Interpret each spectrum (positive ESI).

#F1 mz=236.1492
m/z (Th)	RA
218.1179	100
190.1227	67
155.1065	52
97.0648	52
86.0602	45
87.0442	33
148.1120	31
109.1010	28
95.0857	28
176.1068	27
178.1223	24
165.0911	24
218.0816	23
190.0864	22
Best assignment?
Likely formula C10H21NO5 ([M+H]+, ion C10H22NO5+). This scan alone may not settle the call. (p = 0.89). Elutes at 51 s.
Chance of each structure for C10H21NO5 [M+H]+: 2-[2-(2-hydroxyethoxy)ethoxy]ethyl 4-aminobutanoate, NCCCC(=O)OCCOCCOCCO 0.44; 4-[2-[2-(2-hydroxyethoxy)ethoxy]ethoxy]butanamide, NC(=O)CCCOCCOCCOCCO 0.03; other 0.53
Peak formulas, by exact mass: 165.0911 C10H13O2+ (loss of H9NO3); 155.1065 C9H15O2+ (loss of CH7NO3); 109.1010 C8H13+; 97.0648 C6H9O+; 95.0857 C7H11+; 87.0442 C4H7O2+; 86.0602 C4H8NO+

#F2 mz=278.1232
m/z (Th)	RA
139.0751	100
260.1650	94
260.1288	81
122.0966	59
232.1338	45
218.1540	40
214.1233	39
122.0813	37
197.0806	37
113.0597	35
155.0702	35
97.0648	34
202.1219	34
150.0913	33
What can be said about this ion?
Low-mass fragments fit 155.0702 C8H11O3+, 122.0813 C4H12NO3+, 113.0597 C6H9O2+, 97.0648 C6H9O+. No confident formula. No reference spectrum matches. Elutes at 54 s.

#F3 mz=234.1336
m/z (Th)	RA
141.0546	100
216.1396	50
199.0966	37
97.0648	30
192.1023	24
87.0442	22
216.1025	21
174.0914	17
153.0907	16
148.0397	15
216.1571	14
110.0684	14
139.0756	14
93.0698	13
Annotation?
Tentative composition C10H20NO5+. (p = 0.83). Elutes at 57 s.
Chance of each structure for C10H16O5 [M+NH4]+: Decarestrictine D, CC1CC(O)C=CC(O)C(O)CC(=O)O1 0.08; COC(=O)C1(C(O)C(C)C)CCC(=O)O1 0.04; other 0.88
Peak formulas, by exact mass: 199.0966 C10H15O4+ (loss of H2O + NH3); 153.0907 C9H13O2+ (loss of CH7NO3); 141.0546 C7H9O3+ (loss of C3H11NO2); 139.0756 C8H11O2+ (loss of C2H9NO3); 97.0648 C6H9O+; 93.0698 C7H9+; 87.0442 C4H7O2+

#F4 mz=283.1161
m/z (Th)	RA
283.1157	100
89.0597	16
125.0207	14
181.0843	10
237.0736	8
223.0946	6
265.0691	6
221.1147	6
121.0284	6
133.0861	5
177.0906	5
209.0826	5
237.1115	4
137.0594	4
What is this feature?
Tentative composition C12H20NaO6+. This scan alone may not settle the call. (p = 0.76). Elutes at 50 s.
Peak formulas, by exact mass: 283.1157 C12H20NaO6+ precursor; 237.0736 C10H14NaO5+ (loss of C2H6O); 223.0946 C10H16NaO4+ (loss of C2H4O2); 221.1147 C11H18NaO3+ (loss of CH2O3); 181.0843 C8H14NaO3+; 177.0906 C11H13O2+; 137.0594 C8H9O2+; 133.0861 C6H13O3+; 125.0207 C4H6NaO3+; 121.0284 C7H5O2+; 89.0597 C4H9O2+

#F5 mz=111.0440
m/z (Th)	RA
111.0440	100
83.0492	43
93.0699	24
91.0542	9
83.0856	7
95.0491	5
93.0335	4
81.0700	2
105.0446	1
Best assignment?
Likely formula C6H6O2 ([M+H]+, ion C6H7O2+). Elutes at 50 s.

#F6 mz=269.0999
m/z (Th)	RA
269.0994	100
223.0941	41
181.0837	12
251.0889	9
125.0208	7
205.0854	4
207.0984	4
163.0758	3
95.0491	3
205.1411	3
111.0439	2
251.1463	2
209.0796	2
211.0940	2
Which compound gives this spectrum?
Likely formula C11H18O6 ([M+Na]+, ion C11H18NaO6+). (p = 0.84). Elutes at 53 s.
Peak formulas, by exact mass: 269.0994 C11H18NaO6+ precursor; 251.0889 C11H16NaO5+ (loss of H2O); 223.0941 C10H16NaO4+ (loss of CH2O2); 211.0940 C9H16NaO4+ (loss of C2H2O2); 207.0984 C10H16NaO3+ (loss of CH2O3); 181.0837 C8H14NaO3+ (loss of C3H4O3); 163.0758 C10H11O2+; 125.0208 C4H6NaO3+; 111.0439 C6H7O2+; 95.0491 C6H7O+

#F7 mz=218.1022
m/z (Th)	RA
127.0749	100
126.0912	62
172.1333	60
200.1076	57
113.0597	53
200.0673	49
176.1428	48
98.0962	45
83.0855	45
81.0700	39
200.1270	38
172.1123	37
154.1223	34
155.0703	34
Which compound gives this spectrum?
Tentative composition C9H16NO5+. This scan alone may not settle the call. (p = 0.81). Elutes at 53 s.
Peak formulas, by exact mass: 200.0673 C9H12O5+•; 155.0703 C8H11O3+ (loss of CH5NO2); 127.0749 C7H11O2+ (loss of C2H5NO3); 126.0912 C7H12NO+ (loss of C2H4O4); 113.0597 C6H9O2+; 98.0962 C6H12N+; 83.0855 C6H11+; 81.0700 C6H9+

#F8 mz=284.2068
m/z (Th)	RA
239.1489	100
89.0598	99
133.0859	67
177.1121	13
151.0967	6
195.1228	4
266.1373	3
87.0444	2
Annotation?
Tentatively 3,6,9,12,15-Pentaoxaheptadecan-1-ol, CCOCCOCCOCCOCCOCCO (C12H26O6, [M+NH4]+). Likely class: Organooxygen compounds. (p = 0.55). Elutes at 53 s.
Chance of each structure for C12H26O6 [M+NH4]+: 3,6,9,12,15-Pentaoxaheptadecan-1-ol, CCOCCOCCOCCOCCOCCO 0.55; other 0.45
Peak formulas, by exact mass: 239.1489 C10H23O6+ (loss of C2H7N); 151.0967 C6H15O4+; 133.0859 C6H13O3+; 89.0598 C4H9O2+

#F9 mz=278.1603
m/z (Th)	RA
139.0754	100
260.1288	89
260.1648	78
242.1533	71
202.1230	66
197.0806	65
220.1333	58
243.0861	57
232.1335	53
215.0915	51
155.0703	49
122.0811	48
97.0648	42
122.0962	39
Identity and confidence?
Tentative composition C12H24NO6+. This ion alone may not settle the call. Elutes at 52 s.

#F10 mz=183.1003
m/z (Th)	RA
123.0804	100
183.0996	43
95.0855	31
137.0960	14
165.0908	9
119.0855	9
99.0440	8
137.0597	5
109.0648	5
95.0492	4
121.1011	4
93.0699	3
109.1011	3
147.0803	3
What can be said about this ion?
Low-mass fragments fit 137.0960 C9H13O+, 119.0855 C9H11+, 99.0440 C5H7O2+, 95.0855 C7H11+. No confident formula. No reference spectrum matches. Elutes at 56 s.

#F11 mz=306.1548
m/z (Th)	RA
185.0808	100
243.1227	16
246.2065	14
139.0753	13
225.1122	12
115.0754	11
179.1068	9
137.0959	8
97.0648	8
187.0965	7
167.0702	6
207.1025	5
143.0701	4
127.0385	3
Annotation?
Likely formula C13H20O7 ([M+NH4]+, ion C13H24NO7+). (p = 0.82). Elutes at 57 s.
Peak formulas, by exact mass: 243.1227 C12H19O5+ (loss of CH5NO2); 225.1122 C12H17O4+ (loss of CH7NO3); 207.1025 C12H15O3+ (loss of CH9NO4); 187.0965 C9H15O4+; 185.0808 C9H13O4+; 179.1068 C11H15O2+; 167.0702 C9H11O3+; 143.0701 C7H11O3+; 139.0753 C8H11O2+; 137.0959 C9H13O+; 115.0754 C6H11O2+; 97.0648 C6H9O+

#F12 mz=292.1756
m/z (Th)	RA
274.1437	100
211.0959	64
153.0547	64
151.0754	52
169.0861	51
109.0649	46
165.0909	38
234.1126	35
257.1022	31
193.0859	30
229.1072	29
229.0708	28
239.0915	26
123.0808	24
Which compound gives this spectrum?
Likely formula C13H25NO6 ([M+H]+, ion C13H26NO6+). This scan alone may not settle the call. (p = 0.90). Elutes at 56 s.
Peak formulas, by exact mass: 229.1072 C11H17O5+ (loss of C2H9NO); 211.0959 C11H15O4+ (loss of C2H11NO2); 193.0859 C11H13O3+ (loss of C2H13NO3); 165.0909 C10H13O2+; 153.0547 C8H9O3+; 151.0754 C9H11O2+; 109.0649 C7H9O+

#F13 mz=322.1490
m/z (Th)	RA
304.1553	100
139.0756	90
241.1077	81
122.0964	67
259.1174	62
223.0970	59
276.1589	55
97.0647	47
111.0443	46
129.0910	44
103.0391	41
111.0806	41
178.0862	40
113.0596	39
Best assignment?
Low-mass fragments fit 139.0756 C8H11O2+, 129.0910 C7H13O2+, 122.0964 C8H12N+, 113.0596 C6H9O2+, 111.0806 C7H11O+, 111.0443 C6H7O2+, 103.0391 C4H7O3+, 97.0647 C6H9O+. No confident formula. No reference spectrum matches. Elutes at 56 s.

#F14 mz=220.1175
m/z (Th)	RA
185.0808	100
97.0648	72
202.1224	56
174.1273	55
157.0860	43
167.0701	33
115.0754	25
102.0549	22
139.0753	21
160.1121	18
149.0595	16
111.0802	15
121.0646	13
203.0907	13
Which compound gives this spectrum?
Tentative composition C9H18NO5+. (p = 0.84). Elutes at 49 s.
Peak formulas, by exact mass: 203.0907 C9H15O5+ (loss of NH3); 185.0808 C9H13O4+ (loss of H2O + NH3); 167.0701 C9H11O3+ (loss of 2 H2O + NH3); 157.0860 C8H13O3+ (loss of CH5NO2); 149.0595 C9H9O2+ (loss of H9NO3); 139.0753 C8H11O2+ (loss of CH7NO3); 121.0646 C8H9O+ (loss of CH9NO4); 115.0754 C6H11O2+; 111.0802 C7H11O+; 97.0648 C6H9O+

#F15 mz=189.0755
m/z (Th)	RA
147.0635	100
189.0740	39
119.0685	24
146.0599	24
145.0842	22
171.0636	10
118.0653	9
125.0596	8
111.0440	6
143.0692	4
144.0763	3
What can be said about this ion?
Likely siloxane background ion. (p = 0.95). Elutes at 53 s.

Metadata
Organism listed for the study: Homo sapiens
MS platform: Q Exactive
Extract: ethanol
Setting: house
Material: surface swab
Title: Homechem LCMS data
Accession: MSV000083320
